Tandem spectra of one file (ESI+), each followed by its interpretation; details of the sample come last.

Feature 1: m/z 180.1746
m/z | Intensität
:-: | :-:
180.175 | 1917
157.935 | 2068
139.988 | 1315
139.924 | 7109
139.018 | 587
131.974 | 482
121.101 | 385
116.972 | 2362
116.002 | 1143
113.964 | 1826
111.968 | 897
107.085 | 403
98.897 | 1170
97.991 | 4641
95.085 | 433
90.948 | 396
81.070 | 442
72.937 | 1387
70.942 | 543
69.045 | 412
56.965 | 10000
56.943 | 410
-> Ion formula probably C12H22N+. Possibly formed in the source. Some main peaks are unassigned, so the spectrum may be mixed. Elutes at 2.2 min.

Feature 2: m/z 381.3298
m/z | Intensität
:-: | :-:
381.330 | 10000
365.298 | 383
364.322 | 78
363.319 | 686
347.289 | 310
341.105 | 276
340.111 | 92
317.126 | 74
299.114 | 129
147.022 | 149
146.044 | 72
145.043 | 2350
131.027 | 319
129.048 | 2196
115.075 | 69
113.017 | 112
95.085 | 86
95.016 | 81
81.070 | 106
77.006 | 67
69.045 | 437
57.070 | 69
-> Mass differences fit H2O to 363.319. By mass alone: 69.045 C3H5N2+. Elutes at 2.2 min.

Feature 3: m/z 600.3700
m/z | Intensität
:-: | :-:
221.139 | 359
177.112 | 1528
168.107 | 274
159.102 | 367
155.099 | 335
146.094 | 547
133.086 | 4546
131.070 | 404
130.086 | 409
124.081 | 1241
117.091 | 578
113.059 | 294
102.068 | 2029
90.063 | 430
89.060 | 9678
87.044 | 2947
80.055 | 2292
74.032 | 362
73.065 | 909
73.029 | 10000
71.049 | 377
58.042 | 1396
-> By mass alone: 133.086 C6H13O3+, 117.091 C6H13O2+, 89.060 C4H9O2+, 87.044 C4H7O2+, 73.065 C4H9O+, 73.029 C3H5O2+. Commonly read as 133.086 (polyethylene glycol unit), 89.060 (polyethylene glycol unit), though other structures fit. Elutes at 2.2 min.

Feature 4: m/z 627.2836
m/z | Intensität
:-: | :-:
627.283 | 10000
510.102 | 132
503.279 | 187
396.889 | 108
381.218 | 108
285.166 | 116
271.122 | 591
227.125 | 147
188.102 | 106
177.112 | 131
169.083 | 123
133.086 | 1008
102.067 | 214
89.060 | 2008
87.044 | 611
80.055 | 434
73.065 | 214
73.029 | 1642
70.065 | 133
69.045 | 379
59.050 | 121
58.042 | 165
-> By mass alone: 133.086 C6H13O3+, 89.060 C4H9O2+, 87.044 C4H7O2+, 73.065 C4H9O+, 73.029 C3H5O2+, 70.065 C4H8N+, 69.045 C3H5N2+, 59.050 C3H7O+. Commonly read as 133.086 (polyethylene glycol unit), 89.060 (polyethylene glycol unit), though other structures fit. Elutes at 2.2 min.

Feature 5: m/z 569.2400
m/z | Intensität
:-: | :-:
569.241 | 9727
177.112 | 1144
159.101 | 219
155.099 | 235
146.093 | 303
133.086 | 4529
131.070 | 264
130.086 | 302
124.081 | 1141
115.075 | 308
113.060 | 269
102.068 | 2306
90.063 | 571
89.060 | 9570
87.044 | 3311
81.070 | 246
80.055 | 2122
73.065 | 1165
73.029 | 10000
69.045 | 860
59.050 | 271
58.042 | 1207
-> By mass alone: 133.086 C6H13O3+, 89.060 C4H9O2+, 87.044 C4H7O2+, 73.065 C4H9O+, 73.029 C3H5O2+, 69.045 C3H5N2+. Commonly read as 133.086 (polyethylene glycol unit), 89.060 (polyethylene glycol unit), though other structures fit. Elutes at 2.2 min.

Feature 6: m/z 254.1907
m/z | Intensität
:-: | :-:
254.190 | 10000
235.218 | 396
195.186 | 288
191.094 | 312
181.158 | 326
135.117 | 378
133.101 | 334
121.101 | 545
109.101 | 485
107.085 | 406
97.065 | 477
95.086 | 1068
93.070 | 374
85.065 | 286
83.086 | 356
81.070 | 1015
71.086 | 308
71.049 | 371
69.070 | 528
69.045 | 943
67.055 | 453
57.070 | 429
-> By mass alone: 135.117 C10H15+, 133.101 C10H13+, 121.101 C9H13+, 109.101 C8H13+, 107.085 C8H11+, 95.086 C7H11+, 93.070 C7H9+, 83.086 C6H11+, 81.070 C6H9+, 71.086 C5H11+, 69.070 C5H9+, 67.055 C5H7+, 57.070 C4H9+. Elutes at 2.2 min.

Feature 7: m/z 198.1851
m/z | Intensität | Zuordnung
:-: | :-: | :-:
198.185 | 4009 | C12H24NO+ precursor
181.159 | 1914 | C12H21O+ (NH3 lost)
163.148 | 3843 | C12H19+ (H2O + NH3 lost)
156.991 | 2444 | 
148.977 | 1460 | 
133.976 | 2227 | 
121.101 | 1531 | C9H13+ (C3H11NO lost)
115.964 | 10000 | 
113.964 | 1681 | 
107.086 | 1871 | C8H11+ (C4H13NO lost)
97.101 | 2595 | C7H13+
97.065 | 1769 | C6H9O+
95.086 | 3440 | C7H11+
93.070 | 1450 | C7H9+
91.054 | 2651 | C7H7+
83.086 | 4172 | C6H11+
81.070 | 3032 | C6H9+
74.931 | 1749 | 
69.070 | 3225 | C5H9+
67.055 | 1611 | C5H7+
57.070 | 2119 | C4H9+
55.055 | 1990 | C4H7+
-> Composition C12H24NO+; not identified further. (p = 0.99). Elutes at 2.2 min.

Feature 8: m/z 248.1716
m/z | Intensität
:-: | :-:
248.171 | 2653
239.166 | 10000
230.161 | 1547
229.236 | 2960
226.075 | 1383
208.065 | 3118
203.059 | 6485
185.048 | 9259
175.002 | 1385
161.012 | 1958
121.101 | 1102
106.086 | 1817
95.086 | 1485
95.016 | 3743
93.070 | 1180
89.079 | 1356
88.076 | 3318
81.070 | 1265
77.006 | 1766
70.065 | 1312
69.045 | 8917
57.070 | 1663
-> Mass differences fit H2O to 230.161. By mass alone: 121.101 C9H13+, 95.086 C7H11+, 93.070 C7H9+, 88.076 C4H10NO+, 69.045 C3H5N2+. Elutes at 2.2 min.

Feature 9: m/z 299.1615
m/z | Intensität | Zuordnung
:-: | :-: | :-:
299.164 | 1593 | C12H28O6P+ precursor
281.203 | 2306 | 
281.045 | 2175 | 
259.104 | 3516 | 
258.110 | 2605 | 
257.107 | 5957 | 
209.111 | 2007 | 
199.073 | 8394 | C6H16O5P+ from *OP(=O)(O)OCCOCCCC
155.143 | 1093 | C10H19O+
145.043 | 2214 | 
143.011 | 1857 | C2H8O5P+
101.096 | 5884 | C6H13O+ from *CCOCCCC
98.984 | 1809 | H4O4P+
95.086 | 1981 | C7H11+
95.016 | 1807 | 
84.960 | 1416 | 
83.086 | 4553 | C6H11+
81.070 | 1604 | C6H9+
69.045 | 6768 | 
67.055 | 1504 | C5H7+
57.070 | 10000 | C4H9+ from *CCCC
55.055 | 5420 | C4H7+
-> [M+H]+ of C12H27O6P, probably Bis(2-butoxyethyl) hydrogen phosphate, CCCCOCCOP(=O)(O)OCCOCCCC. (p = 0.82). Elutes at 2.2 min.
Ranked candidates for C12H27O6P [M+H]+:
  Bis(2-butoxyethyl) hydrogen phosphate, CCCCOCCOP(=O)(O)OCCOCCCC, p=0.82
  not listed, p=0.18

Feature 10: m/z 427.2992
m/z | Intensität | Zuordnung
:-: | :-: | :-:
427.301 | 9229 | C23H43N2O3S+ precursor
410.290 | 550 | 
409.288 | 3208 | C23H41N2O2S+ (H2O lost)
391.277 | 2246 | C23H39N2OS+ (2 H2O lost)
333.290 | 1165 | C21H37N2O+ (C2H6O2S lost)
145.043 | 1505 | C5H9N2OS+
121.101 | 496 | C9H13+
121.028 | 1443 | C7H5O2+
109.101 | 478 | C8H13+
101.060 | 552 | C5H9O2+
95.086 | 1077 | C7H11+
95.016 | 909 | C2H7O2S+
93.070 | 600 | C7H9+
83.086 | 581 | C6H11+
81.070 | 730 | C6H9+
77.006 | 476 | C2H5OS+
69.070 | 583 | C5H9+
69.045 | 10000 | C3H5N2+
67.055 | 573 | C5H7+
59.050 | 1764 | C3H7O+
57.070 | 626 | C4H9+
55.055 | 417 | C4H7+
-> Ion formula probably C23H43N2O3S+. (p = 0.79). Elutes at 2.2 min.

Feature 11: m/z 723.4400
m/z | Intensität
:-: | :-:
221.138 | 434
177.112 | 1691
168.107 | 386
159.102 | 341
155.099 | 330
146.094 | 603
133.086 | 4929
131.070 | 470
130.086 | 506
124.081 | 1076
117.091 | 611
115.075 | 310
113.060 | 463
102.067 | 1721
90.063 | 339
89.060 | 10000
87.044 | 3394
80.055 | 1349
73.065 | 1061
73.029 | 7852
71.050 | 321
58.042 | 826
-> By mass alone: 133.086 C6H13O3+, 130.086 C6H12NO2+, 117.091 C6H13O2+, 89.060 C4H9O2+, 87.044 C4H7O2+, 73.065 C4H9O+, 73.029 C3H5O2+. Commonly read as 133.086 (polyethylene glycol unit), 89.060 (polyethylene glycol unit), though other structures fit. Elutes at 2.2 min.

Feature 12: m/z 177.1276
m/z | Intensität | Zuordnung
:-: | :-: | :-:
177.127 | 6572 | C12H17O+ precursor
171.014 | 10000 | 
159.117 | 2479 | C12H15+ (H2O lost)
159.081 | 2042 | 
155.019 | 3628 | 
153.004 | 1737 | 
135.117 | 2415 | C10H15+ (C2H2O lost)
133.101 | 1384 | C10H13+ (C2H4O lost)
131.086 | 1877 | C10H11+ (C2H6O lost)
121.101 | 3650 | C9H13+ (C3H4O lost)
119.086 | 4993 | C9H11+ (C3H6O lost)
117.070 | 1196 | C9H9+ (C3H8O lost)
111.968 | 1431 | 
107.085 | 2495 | C8H11+ (C4H6O lost)
105.070 | 1214 | C8H9+ (C4H8O lost)
104.955 | 1211 | 
95.086 | 3081 | C7H11+ (C5H6O lost)
93.070 | 2927 | C7H9+ (C5H8O lost)
91.054 | 9648 | C7H7+ (C5H10O lost)
81.070 | 1855 | C6H9+ (C6H8O lost)
70.942 | 1208 | 
60.045 | 1614 | 
-> Composition C12H17O+; not identified further. (p = 0.99). Elutes at 2.2 min.

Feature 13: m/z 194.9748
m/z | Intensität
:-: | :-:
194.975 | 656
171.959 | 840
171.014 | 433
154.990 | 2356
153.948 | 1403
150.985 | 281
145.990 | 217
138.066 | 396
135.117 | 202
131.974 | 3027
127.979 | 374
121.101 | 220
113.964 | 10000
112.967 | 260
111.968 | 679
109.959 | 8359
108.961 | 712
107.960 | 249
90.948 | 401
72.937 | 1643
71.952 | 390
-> Reads as inorganic or metal-containing ion. (p = 0.80). Elutes at 2.2 min.

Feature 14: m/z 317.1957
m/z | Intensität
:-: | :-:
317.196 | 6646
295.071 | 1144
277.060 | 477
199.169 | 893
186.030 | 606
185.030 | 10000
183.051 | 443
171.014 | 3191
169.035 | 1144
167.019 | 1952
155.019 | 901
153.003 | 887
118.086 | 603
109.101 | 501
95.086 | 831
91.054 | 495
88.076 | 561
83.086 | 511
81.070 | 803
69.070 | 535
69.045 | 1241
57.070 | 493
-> By mass alone: 118.086 C5H12NO2+, 109.101 C8H13+, 95.086 C7H11+, 88.076 C4H10NO+, 83.086 C6H11+, 81.070 C6H9+, 69.070 C5H9+, 69.045 C3H5N2+. Elutes at 2.2 min.

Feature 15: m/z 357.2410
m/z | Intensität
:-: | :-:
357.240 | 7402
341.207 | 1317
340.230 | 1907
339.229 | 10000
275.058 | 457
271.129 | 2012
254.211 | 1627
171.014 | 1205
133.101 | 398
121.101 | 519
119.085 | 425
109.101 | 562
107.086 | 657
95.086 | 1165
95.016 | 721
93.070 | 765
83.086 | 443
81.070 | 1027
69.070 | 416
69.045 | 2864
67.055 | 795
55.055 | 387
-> Formula candidates: C21H34NaO3+ (56% of fragment height). By mass alone: 121.101 C9H13+, 109.101 C8H13+, 107.086 C8H11+, 95.086 C7H11+, 93.070 C7H9+, 81.070 C6H9+, 69.045 C3H5N2+, 67.055 C5H7+. Elutes at 2.2 min.

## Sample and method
Acquired on: Q Exactive
Study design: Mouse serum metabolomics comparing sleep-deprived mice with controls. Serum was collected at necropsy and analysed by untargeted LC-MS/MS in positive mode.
Run type: blank
Method: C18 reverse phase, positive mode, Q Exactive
Study: ONR Primary - plasma
Accession: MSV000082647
